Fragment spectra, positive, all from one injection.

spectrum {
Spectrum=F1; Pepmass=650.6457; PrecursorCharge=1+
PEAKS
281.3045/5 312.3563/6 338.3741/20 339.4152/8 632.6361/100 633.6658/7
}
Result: Likely the lipid Cer 42:1;O2 (C42H83NO3, [M+H]+). tR 25.6 min.
Peak assignments: 632.6361: C42H82NO2+ loss of H2O

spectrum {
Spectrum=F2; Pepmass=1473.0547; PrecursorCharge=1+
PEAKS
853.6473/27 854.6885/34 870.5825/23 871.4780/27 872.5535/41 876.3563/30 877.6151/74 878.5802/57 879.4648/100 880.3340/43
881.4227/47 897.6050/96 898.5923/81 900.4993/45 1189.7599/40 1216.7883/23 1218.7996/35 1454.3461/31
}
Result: Best ion formula, uncertain: C81H152NO17P2+. tR 25.6 min.

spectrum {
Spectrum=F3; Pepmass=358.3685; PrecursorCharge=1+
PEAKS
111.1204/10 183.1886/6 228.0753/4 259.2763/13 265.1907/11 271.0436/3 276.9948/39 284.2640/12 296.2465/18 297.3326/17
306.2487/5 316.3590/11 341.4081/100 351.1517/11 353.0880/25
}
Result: Best ion formula, uncertain: C22H48NO2+. tR 25.6 min.

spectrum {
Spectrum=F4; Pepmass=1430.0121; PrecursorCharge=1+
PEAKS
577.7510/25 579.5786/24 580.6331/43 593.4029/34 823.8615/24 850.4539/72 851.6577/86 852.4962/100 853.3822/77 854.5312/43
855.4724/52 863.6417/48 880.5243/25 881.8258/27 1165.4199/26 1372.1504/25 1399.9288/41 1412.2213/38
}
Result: Best ion formula, uncertain: C79H147O17P2+. Another ion of the same compound would help confirm this. Some main peaks are unassigned, so the spectrum may be mixed. tR 25.7 min.

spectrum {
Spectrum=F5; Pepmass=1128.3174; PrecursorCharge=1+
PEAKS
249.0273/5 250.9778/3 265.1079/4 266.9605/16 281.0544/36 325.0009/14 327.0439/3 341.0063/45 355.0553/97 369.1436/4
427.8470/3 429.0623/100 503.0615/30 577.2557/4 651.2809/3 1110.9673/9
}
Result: Reads as siloxane background ion. This scan alone may not settle the call. tR 25.7 min.

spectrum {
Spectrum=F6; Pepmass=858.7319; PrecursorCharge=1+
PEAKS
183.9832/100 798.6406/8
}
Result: Best ion formula, uncertain: C50H101NO7P+. This scan alone may not settle the call. Some main peaks are unassigned, so the spectrum may be mixed. tR 25.8 min.

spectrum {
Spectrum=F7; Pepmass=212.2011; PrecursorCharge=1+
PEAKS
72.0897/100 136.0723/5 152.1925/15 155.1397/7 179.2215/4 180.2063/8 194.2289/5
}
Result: Best ion formula, uncertain: C13H26NO+. Some main peaks are unassigned, so the spectrum may be mixed. tR 25.8 min.

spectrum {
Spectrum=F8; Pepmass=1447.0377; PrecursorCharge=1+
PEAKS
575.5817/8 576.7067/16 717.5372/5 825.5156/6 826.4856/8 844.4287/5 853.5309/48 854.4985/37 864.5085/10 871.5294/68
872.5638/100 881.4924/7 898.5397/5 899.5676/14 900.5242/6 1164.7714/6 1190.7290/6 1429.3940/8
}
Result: Best ion formula, uncertain: C79H150NO17P2+. This scan alone may not settle the call. Some main peaks are unassigned, so the spectrum may be mixed. tR 25.8 min.

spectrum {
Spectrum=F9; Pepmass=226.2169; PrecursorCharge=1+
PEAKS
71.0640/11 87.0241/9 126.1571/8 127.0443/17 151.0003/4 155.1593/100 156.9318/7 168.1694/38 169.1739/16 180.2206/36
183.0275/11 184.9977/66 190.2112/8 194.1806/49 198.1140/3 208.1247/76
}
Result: Best ion formula, uncertain: C14H28NO+. This scan alone may not settle the call. Some main peaks are unassigned, so the spectrum may be mixed. tR 25.8 min.

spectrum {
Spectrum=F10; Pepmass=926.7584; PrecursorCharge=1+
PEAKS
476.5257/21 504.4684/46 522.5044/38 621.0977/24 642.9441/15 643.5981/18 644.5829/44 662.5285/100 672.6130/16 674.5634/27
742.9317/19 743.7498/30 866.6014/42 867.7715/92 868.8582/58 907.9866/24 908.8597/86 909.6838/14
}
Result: Best ion formula, uncertain: C54H105NO8P+. Another ion of the same compound would help confirm this. tR 25.8 min.

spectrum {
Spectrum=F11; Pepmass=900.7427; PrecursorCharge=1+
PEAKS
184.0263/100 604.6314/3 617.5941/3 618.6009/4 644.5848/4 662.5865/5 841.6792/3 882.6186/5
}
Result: Best ion formula, uncertain: C52H103NO8P+. This scan alone may not settle the call. Some main peaks are unassigned, so the spectrum may be mixed. tR 25.8 min.

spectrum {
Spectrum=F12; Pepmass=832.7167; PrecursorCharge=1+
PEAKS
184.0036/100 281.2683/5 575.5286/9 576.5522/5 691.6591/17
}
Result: Best ion formula, uncertain: C48H99NO7P+. This scan alone may not settle the call. tR 25.9 min.

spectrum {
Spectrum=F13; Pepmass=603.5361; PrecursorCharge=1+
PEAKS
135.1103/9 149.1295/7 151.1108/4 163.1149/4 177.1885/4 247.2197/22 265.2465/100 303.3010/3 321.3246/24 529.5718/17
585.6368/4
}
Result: Best ion formula, uncertain: C39H71O4+. Some main peaks are unassigned, so the spectrum may be mixed. tR 25.9 min.

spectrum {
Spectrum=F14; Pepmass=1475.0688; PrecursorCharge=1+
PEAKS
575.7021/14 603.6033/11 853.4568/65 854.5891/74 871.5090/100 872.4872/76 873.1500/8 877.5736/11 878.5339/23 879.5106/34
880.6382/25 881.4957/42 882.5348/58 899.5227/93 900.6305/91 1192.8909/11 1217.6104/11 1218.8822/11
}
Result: Best ion formula, uncertain: C81H154NO17P2+. This scan alone may not settle the call. Some main peaks are unassigned, so the spectrum may be mixed. tR 25.9 min.

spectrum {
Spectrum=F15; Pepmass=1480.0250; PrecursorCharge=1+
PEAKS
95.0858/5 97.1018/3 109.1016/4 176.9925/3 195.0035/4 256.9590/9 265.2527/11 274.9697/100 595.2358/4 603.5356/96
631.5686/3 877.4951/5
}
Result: C81H150NaO17P2+; most likely C81H150O17P2 as [M+Na]+. No structure assigned. tR 26.0 min.
Peak assignments: 95.0858: C7H11+; 109.1016: C8H13+; 256.9590: C3H8NaO8P2+; 265.2527: C18H33O+; 274.9697: C3H10NaO9P2+

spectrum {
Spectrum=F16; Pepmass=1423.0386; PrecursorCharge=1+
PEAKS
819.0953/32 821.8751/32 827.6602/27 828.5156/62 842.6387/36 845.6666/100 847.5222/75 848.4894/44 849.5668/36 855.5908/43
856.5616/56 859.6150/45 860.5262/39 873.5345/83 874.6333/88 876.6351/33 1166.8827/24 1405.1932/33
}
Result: Best ion formula, uncertain: C77H150NO17P2+. Some main peaks are unassigned, so the spectrum may be mixed. tR 26.0 min.

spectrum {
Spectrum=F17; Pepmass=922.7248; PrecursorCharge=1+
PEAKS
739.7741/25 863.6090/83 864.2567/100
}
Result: Best ion formula, uncertain: C52H102NNaO8P+. Another ion of the same compound would help confirm this. Some main peaks are unassigned, so the spectrum may be mixed. tR 26.0 min.

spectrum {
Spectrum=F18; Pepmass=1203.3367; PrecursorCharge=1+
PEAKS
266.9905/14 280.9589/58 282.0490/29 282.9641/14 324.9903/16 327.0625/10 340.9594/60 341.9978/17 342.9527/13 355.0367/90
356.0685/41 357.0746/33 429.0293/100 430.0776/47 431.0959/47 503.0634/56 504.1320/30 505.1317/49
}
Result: Reads as siloxane background ion. This scan alone may not settle the call. tR 26.0 min.

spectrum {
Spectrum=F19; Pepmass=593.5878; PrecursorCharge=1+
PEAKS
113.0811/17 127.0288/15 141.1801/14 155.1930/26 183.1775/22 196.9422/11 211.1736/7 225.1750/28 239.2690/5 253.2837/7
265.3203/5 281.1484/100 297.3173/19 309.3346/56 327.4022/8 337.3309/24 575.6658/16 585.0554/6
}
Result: Best ion formula, uncertain: C39H77O3+. Another ion of the same compound would help confirm this. Some main peaks are unassigned, so the spectrum may be mixed. tR 26.0 min.

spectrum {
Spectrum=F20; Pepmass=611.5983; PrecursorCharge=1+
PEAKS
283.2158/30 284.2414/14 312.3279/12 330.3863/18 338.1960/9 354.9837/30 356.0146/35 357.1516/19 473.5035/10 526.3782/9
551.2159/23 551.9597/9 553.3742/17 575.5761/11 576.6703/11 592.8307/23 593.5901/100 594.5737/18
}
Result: Best ion formula, uncertain: C39H79O4+. tR 26.1 min.

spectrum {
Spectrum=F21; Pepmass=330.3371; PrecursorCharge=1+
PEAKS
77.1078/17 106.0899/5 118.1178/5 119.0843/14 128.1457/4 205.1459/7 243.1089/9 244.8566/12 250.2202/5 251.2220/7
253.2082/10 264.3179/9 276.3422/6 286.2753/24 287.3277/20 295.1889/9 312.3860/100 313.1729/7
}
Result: Best ion formula, uncertain: C20H44NO2+. Some main peaks are unassigned, so the spectrum may be mixed. tR 26.1 min.

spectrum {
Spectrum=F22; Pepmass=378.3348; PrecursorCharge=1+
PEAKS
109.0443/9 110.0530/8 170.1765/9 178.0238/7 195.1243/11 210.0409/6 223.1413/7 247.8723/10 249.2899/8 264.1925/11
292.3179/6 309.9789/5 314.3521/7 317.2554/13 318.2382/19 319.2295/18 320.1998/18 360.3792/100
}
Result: The ion is C22H45NNaO2+. Another ion of the same compound would help confirm this. Some main peaks are unassigned, so the spectrum may be mixed. tR 26.2 min.

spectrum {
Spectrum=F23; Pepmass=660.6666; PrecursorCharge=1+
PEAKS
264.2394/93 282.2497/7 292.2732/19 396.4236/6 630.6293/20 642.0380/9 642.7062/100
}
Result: The ion is C44H86NO2+. This scan alone may not settle the call. Some main peaks are unassigned, so the spectrum may be mixed. tR 26.2 min.

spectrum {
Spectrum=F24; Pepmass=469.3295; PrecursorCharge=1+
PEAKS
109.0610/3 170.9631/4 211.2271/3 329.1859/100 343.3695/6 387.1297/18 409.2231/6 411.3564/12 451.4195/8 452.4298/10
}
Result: Best ion formula, uncertain: C28H46NaO4+. This scan alone may not settle the call. Some main peaks are unassigned, so the spectrum may be mixed. tR 26.3 min.

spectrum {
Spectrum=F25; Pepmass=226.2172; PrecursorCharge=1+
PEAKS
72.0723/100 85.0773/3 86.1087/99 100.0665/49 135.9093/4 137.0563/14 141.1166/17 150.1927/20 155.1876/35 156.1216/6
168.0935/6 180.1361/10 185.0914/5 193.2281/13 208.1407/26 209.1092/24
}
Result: Best ion formula, uncertain: C14H28NO+. This scan alone may not settle the call. Some main peaks are unassigned, so the spectrum may be mixed. tR 26.4 min.

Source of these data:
Source: Homo sapiens
Acquired on: LTQ Orbitrap Velos
Run details: time: 48 h; strain: HEK293T; treatment: viral protein NSP4 plasmid; material: cells
Title: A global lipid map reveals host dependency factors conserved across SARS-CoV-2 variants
